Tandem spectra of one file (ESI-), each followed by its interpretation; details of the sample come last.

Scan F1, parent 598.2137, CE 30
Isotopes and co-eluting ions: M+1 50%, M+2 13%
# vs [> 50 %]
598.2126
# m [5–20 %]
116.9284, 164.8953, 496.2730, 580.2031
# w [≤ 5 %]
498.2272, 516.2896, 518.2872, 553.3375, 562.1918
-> Losses from the precursor: H2O to 580.2031, 2 H2O to 562.1918. Retention 4.4 min.

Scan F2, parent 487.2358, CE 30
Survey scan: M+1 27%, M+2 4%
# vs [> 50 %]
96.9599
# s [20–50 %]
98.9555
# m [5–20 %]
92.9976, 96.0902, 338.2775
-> Ion formula probably C24H39O8S-. Confidence 0.67. Retention 4.4 min.
Annotated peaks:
  m/z 96.9599 HO4S-

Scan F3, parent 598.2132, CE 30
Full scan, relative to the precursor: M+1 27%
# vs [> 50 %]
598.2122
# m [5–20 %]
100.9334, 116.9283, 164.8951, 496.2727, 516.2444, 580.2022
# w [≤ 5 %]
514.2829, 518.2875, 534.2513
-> Losses from the precursor: H2O to 580.2022. Retention 4.3 min.

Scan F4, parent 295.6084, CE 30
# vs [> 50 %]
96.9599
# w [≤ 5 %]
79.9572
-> Reads as inorganic or metal-containing ion. Confidence 0.80. Retention 4.4 min.

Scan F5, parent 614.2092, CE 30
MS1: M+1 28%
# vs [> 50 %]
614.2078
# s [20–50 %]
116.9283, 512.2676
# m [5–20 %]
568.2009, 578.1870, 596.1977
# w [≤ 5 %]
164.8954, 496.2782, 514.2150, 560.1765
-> Losses from the precursor: H2O to 596.1977, 2 H2O to 578.1870. Retention 4.4 min.

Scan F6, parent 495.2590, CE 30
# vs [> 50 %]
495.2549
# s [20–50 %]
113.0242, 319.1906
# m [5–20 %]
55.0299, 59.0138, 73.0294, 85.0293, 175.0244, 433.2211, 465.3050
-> Formula candidates: C26H39O9- (80% of fragment height). Under C26H39O9-: assigned ions: 433.2211 C24H33O7-, 319.1906 C19H27O4-, 175.0244 C6H7O6-, 113.0242 C5H5O3-, 85.0293 C4H5O2-, 73.0294 C3H5O2-, 59.0138 C2H3O2-. The spectrum may be mixed. Retention 4.4 min.

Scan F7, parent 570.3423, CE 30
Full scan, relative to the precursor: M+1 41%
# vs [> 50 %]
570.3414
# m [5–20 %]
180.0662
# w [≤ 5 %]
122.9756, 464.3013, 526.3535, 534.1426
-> [M-H]- of C33H49NO7; probably Tyr-CA, CC(CCC(=O)NC(Cc1ccc(O)cc1)C(=O)O)C1CCC2C3C(O)CC4CC(O)CCC4(C)C3CC(O)C12C or a near isomer. Confidence 0.88. Retention 4.4 min.
Ranked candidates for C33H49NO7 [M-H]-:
  Tyr-CA, CC(CCC(=O)NC(Cc1ccc(O)cc1)C(=O)O)C1CCC2C3C(O)CC4CC(O)CCC4(C)C3CC(O)C12C, p=10%
  Tyr-aMCA, CC(CCC(=O)NC(Cc1ccc(O)cc1)C(=O)O)C1CCC2C3C(O)C(O)C4CC(O)CCC4(C)C3CCC12C (in silico), p=5%
  CC(CCC(=O)NC(Cc1ccc(O)cc1)C(=O)O)C1C(O)CC2C3C(O)CC4CC(O)CCC4(C)C3CCC21C (in silico), p=3%
  something else, p=82%
Annotated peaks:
  m/z 180.0662 C9H10NO3-
  m/z 464.3013 C26H42NO6-
  m/z 526.3535 C32H48NO5- loss of CO2
  m/z 570.3414 precursor

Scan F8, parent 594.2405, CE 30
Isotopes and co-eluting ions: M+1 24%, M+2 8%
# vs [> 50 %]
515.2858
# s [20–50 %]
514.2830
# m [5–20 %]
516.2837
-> Ion formula probably C26H44NO10S2-. Confidence 0.59. Retention 4.3 min.
Annotated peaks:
  m/z 514.2830 C26H44NO7S- loss of SO3
  m/z 515.2858 C26H43O10- loss of HNS2

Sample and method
Source: Mus musculus
Mass spectrometer: Thermo Orbitrap Exploris 120
Run details: treatment: saline control (gavage); dose: 0 mg/kg; time: 8 weeks; strain: C57BL/6J; material: ileal contents; extract: 80% methanol-water
Data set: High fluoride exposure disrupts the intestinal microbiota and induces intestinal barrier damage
